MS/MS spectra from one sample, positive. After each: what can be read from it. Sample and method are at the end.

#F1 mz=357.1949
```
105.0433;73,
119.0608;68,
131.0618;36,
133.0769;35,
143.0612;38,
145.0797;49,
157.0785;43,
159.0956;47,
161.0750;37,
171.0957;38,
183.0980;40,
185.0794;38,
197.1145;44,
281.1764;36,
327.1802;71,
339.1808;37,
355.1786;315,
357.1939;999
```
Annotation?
Small ions: 119.0608 C7H7N2+. No confident formula. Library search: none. Observed at 243 s.

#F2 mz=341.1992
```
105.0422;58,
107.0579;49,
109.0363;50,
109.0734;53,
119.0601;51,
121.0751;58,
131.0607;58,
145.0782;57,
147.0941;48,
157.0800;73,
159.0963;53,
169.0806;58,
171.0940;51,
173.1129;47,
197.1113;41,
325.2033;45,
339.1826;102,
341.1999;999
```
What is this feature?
Small ions: 119.0601 C7H7N2+. No confident formula. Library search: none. Observed at 245 s.

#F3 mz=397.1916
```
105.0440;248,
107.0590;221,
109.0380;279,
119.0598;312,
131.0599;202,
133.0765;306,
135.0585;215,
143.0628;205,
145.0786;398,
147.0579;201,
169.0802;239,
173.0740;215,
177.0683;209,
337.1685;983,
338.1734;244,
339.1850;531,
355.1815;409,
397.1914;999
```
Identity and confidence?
Neutral losses: C2H4O2 to 337.1685. Small ions: 119.0598 C7H7N2+. No confident formula. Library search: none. Observed at 245 s.

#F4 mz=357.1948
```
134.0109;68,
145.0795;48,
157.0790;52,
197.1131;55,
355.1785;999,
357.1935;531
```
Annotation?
Candidate ion formulas, none certain: C17H30N2O4P+ (43% of fragment height). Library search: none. Observed at 245 s.

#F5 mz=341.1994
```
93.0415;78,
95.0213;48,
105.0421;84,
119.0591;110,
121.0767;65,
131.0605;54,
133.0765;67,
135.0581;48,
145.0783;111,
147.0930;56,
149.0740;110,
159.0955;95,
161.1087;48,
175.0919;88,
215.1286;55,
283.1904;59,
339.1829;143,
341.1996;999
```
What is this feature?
No confident formula. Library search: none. Observed at 247 s.

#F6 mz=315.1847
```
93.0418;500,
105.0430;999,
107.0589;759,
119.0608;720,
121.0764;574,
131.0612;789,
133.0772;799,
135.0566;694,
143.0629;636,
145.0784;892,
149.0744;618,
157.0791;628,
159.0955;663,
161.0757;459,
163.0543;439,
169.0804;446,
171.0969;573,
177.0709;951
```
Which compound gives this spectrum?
Small ions: 119.0608 C7H7N2+. No confident formula. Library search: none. Observed at 248 s.

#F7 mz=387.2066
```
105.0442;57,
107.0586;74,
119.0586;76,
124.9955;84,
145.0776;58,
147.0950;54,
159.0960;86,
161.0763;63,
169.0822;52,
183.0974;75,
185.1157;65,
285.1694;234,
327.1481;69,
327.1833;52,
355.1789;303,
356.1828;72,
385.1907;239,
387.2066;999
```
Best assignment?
Neutral losses: CH4O to 355.1789. Small ions: 105.0442 C6H5N2+. No confident formula. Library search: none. Observed at 248 s.

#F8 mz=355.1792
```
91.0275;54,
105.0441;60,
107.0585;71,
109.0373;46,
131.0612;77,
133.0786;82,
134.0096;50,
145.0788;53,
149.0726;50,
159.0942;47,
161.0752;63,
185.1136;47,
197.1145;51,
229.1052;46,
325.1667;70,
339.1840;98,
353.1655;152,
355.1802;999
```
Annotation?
No confident formula. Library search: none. Observed at 250 s.

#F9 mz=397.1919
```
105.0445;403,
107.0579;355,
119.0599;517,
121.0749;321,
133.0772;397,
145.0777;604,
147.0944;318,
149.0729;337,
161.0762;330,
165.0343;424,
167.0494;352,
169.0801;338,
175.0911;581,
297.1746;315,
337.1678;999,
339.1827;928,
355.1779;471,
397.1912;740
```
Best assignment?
Small ions: 119.0599 C7H7N2+, 105.0445 C6H5N2+. No confident formula. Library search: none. Observed at 253 s.

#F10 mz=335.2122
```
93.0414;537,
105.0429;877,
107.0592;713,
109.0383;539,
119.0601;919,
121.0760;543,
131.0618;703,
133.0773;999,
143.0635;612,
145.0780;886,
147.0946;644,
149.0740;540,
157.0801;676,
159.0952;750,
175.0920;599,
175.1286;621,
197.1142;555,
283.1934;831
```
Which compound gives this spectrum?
Small ions: 119.0601 C7H7N2+. No confident formula. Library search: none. Observed at 253 s.

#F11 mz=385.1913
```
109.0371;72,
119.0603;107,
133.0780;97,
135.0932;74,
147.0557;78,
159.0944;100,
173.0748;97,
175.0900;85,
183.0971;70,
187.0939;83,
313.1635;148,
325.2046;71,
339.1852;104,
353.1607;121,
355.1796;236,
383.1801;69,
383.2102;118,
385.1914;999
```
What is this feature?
Neutral losses: CH2O to 355.1796, CH2O2 to 339.1852. Small ions: 119.0603 C7H7N2+. No confident formula. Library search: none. Observed at 253 s.

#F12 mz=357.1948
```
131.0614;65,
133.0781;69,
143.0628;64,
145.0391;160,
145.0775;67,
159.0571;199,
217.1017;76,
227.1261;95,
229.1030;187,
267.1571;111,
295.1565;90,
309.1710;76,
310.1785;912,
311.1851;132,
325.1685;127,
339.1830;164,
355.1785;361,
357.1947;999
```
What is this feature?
Neutral losses: H2O to 339.1830, CH4O to 325.1685. No confident formula. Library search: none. Observed at 254 s.

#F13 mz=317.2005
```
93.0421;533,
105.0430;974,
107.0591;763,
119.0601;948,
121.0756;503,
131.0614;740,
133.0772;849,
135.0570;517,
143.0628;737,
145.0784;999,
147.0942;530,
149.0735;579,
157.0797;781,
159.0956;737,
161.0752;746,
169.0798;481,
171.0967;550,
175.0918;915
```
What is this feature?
Small ions: 119.0601 C7H7N2+. No confident formula. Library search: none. Observed at 254 s.

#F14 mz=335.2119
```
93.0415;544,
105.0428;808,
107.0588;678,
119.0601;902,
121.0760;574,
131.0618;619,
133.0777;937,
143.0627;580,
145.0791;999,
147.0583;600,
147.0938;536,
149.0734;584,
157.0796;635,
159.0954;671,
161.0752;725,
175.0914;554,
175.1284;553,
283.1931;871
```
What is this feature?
Small ions: 119.0601 C7H7N2+. No confident formula. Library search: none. Observed at 254 s.

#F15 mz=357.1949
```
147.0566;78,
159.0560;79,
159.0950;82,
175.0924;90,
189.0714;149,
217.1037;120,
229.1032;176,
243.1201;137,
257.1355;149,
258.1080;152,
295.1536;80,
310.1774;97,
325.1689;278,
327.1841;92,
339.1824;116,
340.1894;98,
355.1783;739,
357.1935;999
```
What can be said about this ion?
Probably not a sample metabolite as such: iron adduct ion, FeC15H36NO3Na+. This scan alone may not settle the call. Observed at 255 s.

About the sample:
Organism or sample type: Sarcophyton glaucum
Acquired on: maXis
Run details: latitude and longitude as deposited: 7.08 N, 134.26 E; extract: dichloromethane-methanol (1:1); method: C18 reverse phase, ESI positive, maXis; material: soft coral crude extract; strain: S. glaucum clade D; setting: Turtle Cove
Title: Sarcophyton coral samples from Palau
